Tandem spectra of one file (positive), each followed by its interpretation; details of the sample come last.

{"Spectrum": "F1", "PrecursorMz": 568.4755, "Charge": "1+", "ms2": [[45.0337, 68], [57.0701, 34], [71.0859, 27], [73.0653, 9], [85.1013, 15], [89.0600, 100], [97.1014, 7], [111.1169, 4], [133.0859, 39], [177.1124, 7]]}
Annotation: [M+NH4]+ of C30H62O8; a weak lead is CCCCCCCCCCCCCCCCOCCOCCOCCOCCOCCOCCOCCO or something close to it. Class: Organooxygen compounds. Confidence 0.55. It comes off at 890 s.
Fragment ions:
- 97.1014 C7H13+
- 85.1013 C6H13+
- 73.0653 C4H9O+
- 71.0859 C5H11+
- 57.0701 C4H9+
- 45.0337 C2H5O+
Candidates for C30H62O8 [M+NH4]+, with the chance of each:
- CCCCCCCCCCCCCCCCOCCOCCOCCOCCOCCOCCOCCO: 0.55
- something else: 0.45

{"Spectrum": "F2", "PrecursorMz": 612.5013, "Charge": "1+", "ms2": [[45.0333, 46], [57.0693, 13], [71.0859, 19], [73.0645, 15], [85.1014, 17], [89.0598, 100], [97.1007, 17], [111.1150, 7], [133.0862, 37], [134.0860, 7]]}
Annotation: [M+NH4]+ of C32H66O9; a weak lead is CCCCCCCCCCCCCCCCOCCOCCOCCOCCOCCOCCOCCOCCO or something close to it. Class: Organooxygen compounds. Confidence 0.65. It comes off at 890 s.
Fragment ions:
- 97.1007 C7H13+
- 85.1014 C6H13+
- 73.0645 C4H9O+
- 71.0859 C5H11+
- 57.0693 C4H9+
- 45.0333 C2H5O+
Candidates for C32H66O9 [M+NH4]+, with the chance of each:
- CCCCCCCCCCCCCCCCOCCOCCOCCOCCOCCOCCOCCOCCO: 0.65
- something else: 0.35

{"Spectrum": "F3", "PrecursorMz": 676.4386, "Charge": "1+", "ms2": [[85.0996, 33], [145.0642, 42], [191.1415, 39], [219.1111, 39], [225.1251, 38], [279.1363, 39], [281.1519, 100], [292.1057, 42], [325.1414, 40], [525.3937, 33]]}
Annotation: Best ion formula, uncertain: C38H62NO9+. This scan alone may not settle the call. Confidence 0.77. It comes off at 891 s.
Fragment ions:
- 525.3937 C34H53O4+
- 145.0642 C10H9O+

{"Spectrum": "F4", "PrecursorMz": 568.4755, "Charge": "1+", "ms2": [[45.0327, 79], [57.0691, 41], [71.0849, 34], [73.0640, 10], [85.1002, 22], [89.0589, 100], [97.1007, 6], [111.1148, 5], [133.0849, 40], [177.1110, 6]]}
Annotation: Best ion formula, uncertain: C30H66NO8+. This scan alone may not settle the call. Confidence 0.72. It comes off at 891 s.
Fragment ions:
- 97.1007 C7H13+
- 73.0640 C4H9O+
- 71.0849 C5H11+
- 57.0691 C4H9+
- 45.0327 C2H5O+
Candidates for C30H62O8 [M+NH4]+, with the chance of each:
- CCCCCCCCCCCCCCCCOCCOCCOCCOCCOCCOCCOCCO: 0.24
- CCCCCCCCOCCOCCOCCOCCOCCOCCOCCOCCCCCCCC: 0.03
- something else: 0.73

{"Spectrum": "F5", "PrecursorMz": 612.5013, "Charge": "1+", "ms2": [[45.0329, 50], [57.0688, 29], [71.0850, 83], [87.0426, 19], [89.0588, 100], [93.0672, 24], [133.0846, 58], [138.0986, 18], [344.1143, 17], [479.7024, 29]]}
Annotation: C32H70NO9+; most likely C32H66O9 as [M+NH4]+. No structure assigned. It comes off at 891 s.

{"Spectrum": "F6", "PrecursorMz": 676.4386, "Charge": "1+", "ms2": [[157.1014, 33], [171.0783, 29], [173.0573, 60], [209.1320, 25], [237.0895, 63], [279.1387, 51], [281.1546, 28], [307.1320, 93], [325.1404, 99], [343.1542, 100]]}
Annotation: Best ion formula, uncertain: C38H62NO9+. This scan alone may not settle the call. It comes off at 892 s.

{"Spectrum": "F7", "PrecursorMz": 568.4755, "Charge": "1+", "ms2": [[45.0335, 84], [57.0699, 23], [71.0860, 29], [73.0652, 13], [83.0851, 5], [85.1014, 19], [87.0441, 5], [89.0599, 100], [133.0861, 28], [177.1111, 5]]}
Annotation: [M+NH4]+ of C30H62O8; a weak lead is CCCCCCCCCCCCCCCCOCCOCCOCCOCCOCCOCCOCCO or something close to it. Class: Organooxygen compounds. Confidence 0.55. It comes off at 892 s.
Fragment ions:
- 87.0441 C4H7O2+
- 85.1014 C6H13+
- 83.0851 C6H11+
- 73.0652 C4H9O+
- 71.0860 C5H11+
- 57.0699 C4H9+
- 45.0335 C2H5O+
Candidates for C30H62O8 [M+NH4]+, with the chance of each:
- CCCCCCCCCCCCCCCCOCCOCCOCCOCCOCCOCCOCCO: 0.55
- something else: 0.45

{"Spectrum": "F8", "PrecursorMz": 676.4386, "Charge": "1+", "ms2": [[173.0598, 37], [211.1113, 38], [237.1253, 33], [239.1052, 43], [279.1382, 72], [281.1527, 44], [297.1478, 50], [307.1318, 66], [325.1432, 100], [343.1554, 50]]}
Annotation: Best ion formula, uncertain: C38H62NO9+. Confidence 0.57. It comes off at 892 s.
Fragment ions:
- 343.1554 C20H23O5+
- 325.1432 C20H21O4+
- 307.1318 C20H19O3+
- 297.1478 C19H21O3+
- 281.1527 C19H21O2+
- 279.1382 C19H19O2+
- 211.1113 C15H15O+
- 173.0598 C11H9O2+

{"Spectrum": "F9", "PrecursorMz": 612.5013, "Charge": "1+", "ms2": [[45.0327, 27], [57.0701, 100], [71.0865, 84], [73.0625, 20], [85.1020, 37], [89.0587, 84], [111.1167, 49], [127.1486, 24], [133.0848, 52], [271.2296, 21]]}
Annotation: Best ion formula, uncertain: C32H70NO9+. Class: Organooxygen compounds. Confidence 0.74. It comes off at 893 s.
Fragment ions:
- 271.2296 C19H29N+•
- 127.1486 C9H19+
- 111.1167 C8H15+
- 85.1020 C6H13+
- 71.0865 C5H11+
- 57.0701 C4H9+
- 45.0327 C2H5O+

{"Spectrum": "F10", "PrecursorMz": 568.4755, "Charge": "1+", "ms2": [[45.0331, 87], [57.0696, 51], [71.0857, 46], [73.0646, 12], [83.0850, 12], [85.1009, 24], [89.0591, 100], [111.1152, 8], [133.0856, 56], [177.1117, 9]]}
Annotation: [M+NH4]+ of C30H62O8; a weak lead is CCCCCCCCCCCCCCCCOCCOCCOCCOCCOCCOCCOCCO or something close to it. Class: Organooxygen compounds. Confidence 0.55. It comes off at 893 s.
Fragment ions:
- 85.1009 C6H13+
- 83.0850 C6H11+
- 73.0646 C4H9O+
- 71.0857 C5H11+
- 57.0696 C4H9+
- 45.0331 C2H5O+
Candidates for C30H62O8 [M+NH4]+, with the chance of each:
- CCCCCCCCCCCCCCCCOCCOCCOCCOCCOCCOCCOCCO: 0.55
- something else: 0.45

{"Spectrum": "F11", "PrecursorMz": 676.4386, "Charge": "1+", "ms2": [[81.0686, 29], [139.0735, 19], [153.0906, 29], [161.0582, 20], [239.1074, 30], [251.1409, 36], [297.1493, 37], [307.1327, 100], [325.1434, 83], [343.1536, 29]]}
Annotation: C38H62NO9+; most likely C38H58O9 as [M+NH4]+. No structure assigned. Confidence 0.74. It comes off at 894 s.
Fragment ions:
- 343.1536 C20H23O5+
- 325.1434 C20H21O4+
- 307.1327 C20H19O3+
- 297.1493 C19H21O3+
- 239.1074 C16H15O2+
- 153.0906 C9H13O2+

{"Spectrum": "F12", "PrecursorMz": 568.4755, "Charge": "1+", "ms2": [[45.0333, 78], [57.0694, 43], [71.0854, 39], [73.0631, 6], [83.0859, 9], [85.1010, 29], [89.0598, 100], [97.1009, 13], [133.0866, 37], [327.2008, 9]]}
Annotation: [M+NH4]+ of C30H62O8; a weak lead is CCCCCCCCCCCCCCCCOCCOCCOCCOCCOCCOCCOCCO or something close to it. Class: Organooxygen compounds. Confidence 0.54. It comes off at 894 s.
Fragment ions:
- 327.2008 C14H31O8+
- 97.1009 C7H13+
- 85.1010 C6H13+
- 83.0859 C6H11+
- 71.0854 C5H11+
- 57.0694 C4H9+
- 45.0333 C2H5O+
Candidates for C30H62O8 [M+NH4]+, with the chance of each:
- CCCCCCCCCCCCCCCCOCCOCCOCCOCCOCCOCCOCCO: 0.54
- something else: 0.46

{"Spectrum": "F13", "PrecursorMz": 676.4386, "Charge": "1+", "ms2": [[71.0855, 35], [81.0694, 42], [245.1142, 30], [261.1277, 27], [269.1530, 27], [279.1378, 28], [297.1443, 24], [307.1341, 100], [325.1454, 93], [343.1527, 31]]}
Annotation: Best ion formula, uncertain: C38H62NO9+. Confidence 0.58. It comes off at 895 s.
Fragment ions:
- 343.1527 C20H23O5+
- 325.1454 C23H19NO+•
- 307.1341 C20H19O3+
- 279.1378 C19H19O2+
- 269.1530 C18H21O2+
- 261.1277 C19H17O+
- 81.0694 C6H9+
- 71.0855 C5H11+

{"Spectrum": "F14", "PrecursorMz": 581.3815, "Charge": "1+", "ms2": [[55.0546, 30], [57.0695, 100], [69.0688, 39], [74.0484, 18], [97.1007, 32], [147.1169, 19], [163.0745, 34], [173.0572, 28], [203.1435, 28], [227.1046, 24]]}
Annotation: Best ion formula, uncertain: C36H53O6+. Confidence 0.54. It comes off at 895 s.
Fragment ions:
- 203.1435 C14H19O+
- 163.0745 C10H11O2+
- 147.1169 C11H15+
- 97.1007 C7H13+
- 57.0695 C4H9+
- 55.0546 C4H7+

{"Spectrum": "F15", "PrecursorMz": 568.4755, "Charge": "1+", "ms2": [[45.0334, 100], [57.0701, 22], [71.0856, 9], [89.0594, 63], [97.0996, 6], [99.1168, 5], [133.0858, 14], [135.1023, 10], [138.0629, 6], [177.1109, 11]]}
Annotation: [M+NH4]+ of C30H62O8; a weak lead is CCCCCCCCCCCCCCCCOCCOCCOCCOCCOCCOCCOCCO or something close to it. Class: Organooxygen compounds. Confidence 0.52. It comes off at 895 s.
Fragment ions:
- 135.1023 C6H15O3+
- 99.1168 C7H15+
- 71.0856 C5H11+
- 57.0701 C4H9+
- 45.0334 C2H5O+
Candidates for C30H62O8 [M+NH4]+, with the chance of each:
- CCCCCCCCCCCCCCCCOCCOCCOCCOCCOCCOCCOCCO: 0.52
- something else: 0.48

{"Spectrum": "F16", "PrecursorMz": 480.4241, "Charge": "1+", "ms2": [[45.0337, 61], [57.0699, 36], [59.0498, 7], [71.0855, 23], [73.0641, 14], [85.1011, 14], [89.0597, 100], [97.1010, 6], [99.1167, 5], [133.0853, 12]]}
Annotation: C26H58NO6+; most likely C26H54O6 as [M+NH4]+. No structure assigned. Class: Organooxygen compounds. Confidence 0.87. It comes off at 897 s.
Fragment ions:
- 99.1167 C7H15+
- 97.1010 C7H13+
- 85.1011 C6H13+
- 73.0641 C4H9O+
- 71.0855 C5H11+
- 59.0498 C3H7O+
- 57.0699 C4H9+
- 45.0337 C2H5O+
Candidates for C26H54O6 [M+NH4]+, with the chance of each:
- 2-[2-[2-[2-(2-hexadecoxyethoxy)ethoxy]ethoxy]ethoxy]ethanol, CCCCCCCCCCCCCCCCOCCOCCOCCOCCOCCO: 0.30
- something else: 0.70

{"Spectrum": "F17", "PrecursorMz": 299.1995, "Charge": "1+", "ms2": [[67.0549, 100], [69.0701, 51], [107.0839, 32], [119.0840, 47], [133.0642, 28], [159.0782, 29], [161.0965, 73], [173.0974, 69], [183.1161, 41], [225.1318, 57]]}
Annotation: Composition C20H27O2+; not identified further. It comes off at 897 s.

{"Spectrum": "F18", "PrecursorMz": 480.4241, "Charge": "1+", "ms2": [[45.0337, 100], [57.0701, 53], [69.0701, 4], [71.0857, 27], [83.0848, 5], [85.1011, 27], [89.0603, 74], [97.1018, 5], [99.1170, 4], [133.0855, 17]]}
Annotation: C26H58NO6+; most likely C26H54O6 as [M+NH4]+. No structure assigned. Class: Organooxygen compounds. Confidence 0.88. It comes off at 898 s.
Fragment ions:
- 99.1170 C7H15+
- 97.1018 C7H13+
- 85.1011 C6H13+
- 83.0848 C6H11+
- 71.0857 C5H11+
- 57.0701 C4H9+
- 45.0337 C2H5O+
Candidates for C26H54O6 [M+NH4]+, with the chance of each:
- 2-[2-[2-[2-(2-hexadecoxyethoxy)ethoxy]ethoxy]ethoxy]ethanol, CCCCCCCCCCCCCCCCOCCOCCOCCOCCOCCO: 0.30
- something else: 0.70

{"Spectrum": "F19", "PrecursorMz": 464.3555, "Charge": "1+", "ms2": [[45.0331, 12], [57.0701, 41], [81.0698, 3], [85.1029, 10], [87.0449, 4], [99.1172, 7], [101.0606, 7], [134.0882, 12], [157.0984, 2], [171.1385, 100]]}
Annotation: Likely Tetraethylene glycol di(2-ethylhexanoate), CCCCC(CC)C(=O)OCCOCCOCCOCCOC(=O)C(CC)CCCC (C24H46O7, [M+NH4]+). Class: Fatty Acyls. Confidence 0.87. It comes off at 898 s.
Fragment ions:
- 171.1385 C10H19O2+
- 101.0606 C5H9O2+
- 99.1172 C7H15+
- 57.0701 C4H9+
- 45.0331 C2H5O+
Candidates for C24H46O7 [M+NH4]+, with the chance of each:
- Tetraethylene glycol di(2-ethylhexanoate), CCCCC(CC)C(=O)OCCOCCOCCOCCOC(=O)C(CC)CCCC: 0.87
- something else: 0.13

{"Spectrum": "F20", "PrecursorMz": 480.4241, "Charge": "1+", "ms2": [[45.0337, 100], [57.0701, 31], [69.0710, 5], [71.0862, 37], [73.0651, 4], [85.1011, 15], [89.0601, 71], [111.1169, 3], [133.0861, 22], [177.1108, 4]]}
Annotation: C26H58NO6+; most likely C26H54O6 as [M+NH4]+. No structure assigned. Class: Organooxygen compounds. Confidence 0.88. It comes off at 899 s.
Fragment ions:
- 85.1011 C6H13+
- 71.0862 C5H11+
- 57.0701 C4H9+
- 45.0337 C2H5O+
Candidates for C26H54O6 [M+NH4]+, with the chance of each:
- 2-[2-[2-[2-(2-hexadecoxyethoxy)ethoxy]ethoxy]ethoxy]ethanol, CCCCCCCCCCCCCCCCOCCOCCOCCOCCOCCO: 0.30
- something else: 0.70

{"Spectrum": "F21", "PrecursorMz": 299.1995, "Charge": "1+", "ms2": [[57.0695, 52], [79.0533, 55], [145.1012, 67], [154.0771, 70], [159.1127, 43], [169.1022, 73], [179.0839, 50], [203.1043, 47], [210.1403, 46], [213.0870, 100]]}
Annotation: Best ion formula, uncertain: C20H27O2+. It comes off at 899 s.

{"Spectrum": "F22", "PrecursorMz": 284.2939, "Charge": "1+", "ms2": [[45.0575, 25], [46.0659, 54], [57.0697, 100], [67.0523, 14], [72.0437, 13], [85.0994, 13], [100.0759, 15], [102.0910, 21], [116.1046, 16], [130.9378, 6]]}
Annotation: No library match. No confident formula. By mass alone: 100.0759 C5H10NO+, 72.0437 C3H6NO+, 57.0697 C4H9+. It comes off at 899 s.

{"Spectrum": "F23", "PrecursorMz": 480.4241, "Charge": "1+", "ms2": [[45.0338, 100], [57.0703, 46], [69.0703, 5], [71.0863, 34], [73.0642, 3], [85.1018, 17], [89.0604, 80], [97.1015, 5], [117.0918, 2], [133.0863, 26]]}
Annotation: C26H58NO6+; most likely C26H54O6 as [M+NH4]+. No structure assigned. Class: Organooxygen compounds. Confidence 0.88. It comes off at 900 s.
Fragment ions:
- 97.1015 C7H13+
- 85.1018 C6H13+
- 71.0863 C5H11+
- 69.0703 C5H9+
- 57.0703 C4H9+
- 45.0338 C2H5O+
Candidates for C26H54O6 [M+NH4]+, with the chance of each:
- 2-[2-[2-[2-(2-hexadecoxyethoxy)ethoxy]ethoxy]ethoxy]ethanol, CCCCCCCCCCCCCCCCOCCOCCOCCOCCOCCO: 0.30
- something else: 0.70

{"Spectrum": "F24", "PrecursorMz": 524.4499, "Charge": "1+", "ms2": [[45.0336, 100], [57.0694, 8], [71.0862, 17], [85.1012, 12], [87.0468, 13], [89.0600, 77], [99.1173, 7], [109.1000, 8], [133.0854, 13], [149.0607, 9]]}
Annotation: C28H62NO7+; most likely C28H58O7 as [M+NH4]+. No structure assigned. Confidence 0.88. It comes off at 900 s.
Fragment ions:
- 149.0607 C9H9O2+
- 99.1173 C7H15+
- 85.1012 C6H13+
- 71.0862 C5H11+
- 57.0694 C4H9+
- 45.0336 C2H5O+
Candidates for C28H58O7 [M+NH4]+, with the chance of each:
- CCCCCCCCCCCCCCCCOCCOCCOCCOCCOCCOCCO: 0.47
- something else: 0.53

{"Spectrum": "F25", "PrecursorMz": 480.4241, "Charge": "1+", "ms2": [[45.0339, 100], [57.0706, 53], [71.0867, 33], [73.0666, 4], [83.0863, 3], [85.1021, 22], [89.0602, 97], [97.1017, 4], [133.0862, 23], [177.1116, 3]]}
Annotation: C26H58NO6+; most likely C26H54O6 as [M+NH4]+. No structure assigned. Class: Organooxygen compounds. Confidence 0.88. It comes off at 901 s.
Fragment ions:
- 85.1021 C6H13+
- 57.0706 C4H9+
- 45.0339 C2H5O+
Candidates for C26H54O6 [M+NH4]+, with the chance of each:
- 2-[2-[2-[2-(2-hexadecoxyethoxy)ethoxy]ethoxy]ethoxy]ethanol, CCCCCCCCCCCCCCCCOCCOCCOCCOCCOCCO: 0.30
- something else: 0.70

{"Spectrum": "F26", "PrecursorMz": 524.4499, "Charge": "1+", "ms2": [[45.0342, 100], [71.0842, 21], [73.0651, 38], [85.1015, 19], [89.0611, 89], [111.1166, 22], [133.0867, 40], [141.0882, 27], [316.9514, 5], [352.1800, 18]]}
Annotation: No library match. No confident formula. By mass alone: 111.1166 C8H15+, 85.1015 C6H13+, 73.0651 C4H9O+, 45.0342 C2H5O+. It comes off at 901 s.

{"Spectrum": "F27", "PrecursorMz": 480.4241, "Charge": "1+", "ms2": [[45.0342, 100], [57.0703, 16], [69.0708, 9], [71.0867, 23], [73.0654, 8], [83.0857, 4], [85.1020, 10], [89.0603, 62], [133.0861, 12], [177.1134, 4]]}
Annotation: C26H58NO6+; most likely C26H54O6 as [M+NH4]+. No structure assigned. Class: Organooxygen compounds. Confidence 0.88. It comes off at 902 s.
Fragment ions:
- 85.1020 C6H13+
- 83.0857 C6H11+
- 73.0654 C4H9O+
- 69.0708 C5H9+
- 57.0703 C4H9+
- 45.0342 C2H5O+
Candidates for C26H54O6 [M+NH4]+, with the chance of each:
- 2-[2-[2-[2-(2-hexadecoxyethoxy)ethoxy]ethoxy]ethoxy]ethanol, CCCCCCCCCCCCCCCCOCCOCCOCCOCCOCCO: 0.30
- something else: 0.70

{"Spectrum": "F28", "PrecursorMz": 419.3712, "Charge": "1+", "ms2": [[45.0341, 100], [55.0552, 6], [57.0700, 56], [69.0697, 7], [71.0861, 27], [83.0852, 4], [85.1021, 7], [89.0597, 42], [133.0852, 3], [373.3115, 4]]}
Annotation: [M+H]+ of C24H50O5; a weak lead is 2-[2-[2-(2-hexadecoxyethoxy)ethoxy]ethoxy]ethanol, CCCCCCCCCCCCCCCCOCCOCCOCCOCCO or something close to it. Confidence 0.51. It comes off at 903 s.
Fragment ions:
- 85.1021 C6H13+
- 71.0861 C5H11+
- 69.0697 C5H9+
- 57.0700 C4H9+
- 55.0552 C4H7+
- 45.0341 C2H5O+
Candidates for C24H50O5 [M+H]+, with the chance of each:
- 2-[2-[2-(2-hexadecoxyethoxy)ethoxy]ethoxy]ethanol, CCCCCCCCCCCCCCCCOCCOCCOCCOCCO: 0.39
- something else: 0.61

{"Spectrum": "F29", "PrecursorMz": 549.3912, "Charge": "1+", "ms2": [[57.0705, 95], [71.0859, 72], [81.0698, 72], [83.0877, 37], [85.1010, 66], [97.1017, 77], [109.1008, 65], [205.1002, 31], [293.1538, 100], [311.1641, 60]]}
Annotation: Best ion formula, uncertain: C36H53O4+. Confidence 0.88. It comes off at 903 s.
Fragment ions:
- 311.1641 C20H23O3+
- 293.1538 C20H21O2+
- 109.1008 C8H13+
- 97.1017 C7H13+
- 85.1010 C6H13+
- 81.0698 C6H9+
- 71.0859 C5H11+
- 57.0705 C4H9+

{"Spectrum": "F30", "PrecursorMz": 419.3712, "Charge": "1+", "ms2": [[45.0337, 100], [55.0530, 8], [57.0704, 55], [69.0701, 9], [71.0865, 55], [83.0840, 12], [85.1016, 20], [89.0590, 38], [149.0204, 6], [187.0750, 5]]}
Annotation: [M+H]+ of C24H50O5; a weak lead is 2-[2-[2-(2-hexadecoxyethoxy)ethoxy]ethoxy]ethanol, CCCCCCCCCCCCCCCCOCCOCCOCCOCCO or something close to it. Confidence 0.51. It comes off at 904 s.
Fragment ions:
- 85.1016 C6H13+
- 71.0865 C5H11+
- 69.0701 C5H9+
- 57.0704 C4H9+
- 45.0337 C2H5O+
Candidates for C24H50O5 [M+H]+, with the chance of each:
- 2-[2-[2-(2-hexadecoxyethoxy)ethoxy]ethoxy]ethanol, CCCCCCCCCCCCCCCCOCCOCCOCCOCCO: 0.39
- something else: 0.61

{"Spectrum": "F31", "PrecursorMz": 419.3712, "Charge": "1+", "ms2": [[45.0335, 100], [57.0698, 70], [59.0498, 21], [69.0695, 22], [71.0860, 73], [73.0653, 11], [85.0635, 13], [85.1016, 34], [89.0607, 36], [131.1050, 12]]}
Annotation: [M+H]+ of C24H50O5; a weak lead is 2-[2-[2-(2-hexadecoxyethoxy)ethoxy]ethoxy]ethanol, CCCCCCCCCCCCCCCCOCCOCCOCCOCCO or something close to it. Confidence 0.51. It comes off at 905 s.
Fragment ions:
- 85.1016 C6H13+
- 73.0653 C4H9O+
- 71.0860 C5H11+
- 69.0695 C5H9+
- 59.0498 C3H7O+
- 57.0698 C4H9+
- 45.0335 C2H5O+
Candidates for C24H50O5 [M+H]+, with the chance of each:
- 2-[2-[2-(2-hexadecoxyethoxy)ethoxy]ethoxy]ethanol, CCCCCCCCCCCCCCCCOCCOCCOCCOCCO: 0.39
- something else: 0.61

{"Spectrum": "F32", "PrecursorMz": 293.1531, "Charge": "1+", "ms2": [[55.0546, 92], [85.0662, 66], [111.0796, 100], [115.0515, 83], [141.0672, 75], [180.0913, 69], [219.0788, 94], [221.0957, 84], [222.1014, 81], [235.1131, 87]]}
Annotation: Best ion formula, uncertain: C20H21O2+. The call may need more than this one scan. It comes off at 906 s.

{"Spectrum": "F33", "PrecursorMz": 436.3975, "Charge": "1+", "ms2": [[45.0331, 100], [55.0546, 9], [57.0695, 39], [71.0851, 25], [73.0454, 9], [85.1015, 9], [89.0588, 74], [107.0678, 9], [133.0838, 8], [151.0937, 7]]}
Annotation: Best ion formula, uncertain: C24H54NO5+. This ion alone may not settle the call. Confidence 0.86. It comes off at 906 s.
Fragment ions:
- 85.1015 C6H13+
- 71.0851 C5H11+
- 57.0695 C4H9+
- 55.0546 C4H7+
- 45.0331 C2H5O+

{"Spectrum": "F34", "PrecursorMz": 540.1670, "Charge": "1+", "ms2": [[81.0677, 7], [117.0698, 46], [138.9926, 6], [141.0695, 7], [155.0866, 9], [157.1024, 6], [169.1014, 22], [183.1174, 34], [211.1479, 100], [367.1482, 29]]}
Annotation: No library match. No confident formula. By mass alone: 169.1014 C13H13+, 141.0695 C11H9+, 117.0698 C9H9+. It comes off at 906 s.

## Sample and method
Organism or sample type: Sandwithia guyanensis
Instrument: 6520 Quadrupole Time-of-Flight LC/MS
Preparation in this study: Bark extract fractionated chromatographically; fractions analysed by LC-MS/MS in positive mode on an Agilent 6520 QTOF.
Material: bark
Fraction: F13
Data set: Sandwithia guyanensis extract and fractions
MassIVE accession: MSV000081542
